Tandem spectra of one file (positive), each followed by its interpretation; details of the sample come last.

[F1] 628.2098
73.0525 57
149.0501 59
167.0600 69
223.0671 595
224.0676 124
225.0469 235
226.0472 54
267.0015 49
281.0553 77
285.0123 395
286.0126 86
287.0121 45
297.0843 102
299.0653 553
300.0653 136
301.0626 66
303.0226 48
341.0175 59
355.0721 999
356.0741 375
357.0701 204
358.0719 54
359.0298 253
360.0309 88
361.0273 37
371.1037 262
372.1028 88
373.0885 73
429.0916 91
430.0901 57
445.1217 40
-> Likely siloxane background ion. Estimated probability 0.95. RT = 544 s

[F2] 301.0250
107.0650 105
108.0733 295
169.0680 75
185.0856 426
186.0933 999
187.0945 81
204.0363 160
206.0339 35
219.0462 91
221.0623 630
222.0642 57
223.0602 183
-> Ranked ion formulas (unconfirmed): C12H14ClN2OS2+ (score 0.60, explains 70%). If right, neutral C12H13ClN2OS2, [M+H]+. If C12H14ClN2OS2+: assigned ions: 186.0933 C12H12NO+, 169.0680 C9H13OS+. RT = 99 s

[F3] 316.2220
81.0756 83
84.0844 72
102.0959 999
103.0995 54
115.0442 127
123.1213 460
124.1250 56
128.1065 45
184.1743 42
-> Ion formula probably C15H30N3O4+. This scan alone may not settle the call. Some main peaks are unassigned, so the spectrum may be mixed. RT = 183 s

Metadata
MS platform: impact
Sample metadata: run type: blank; method: LC-MS C18 positive ESI, maXis Impact
Accession: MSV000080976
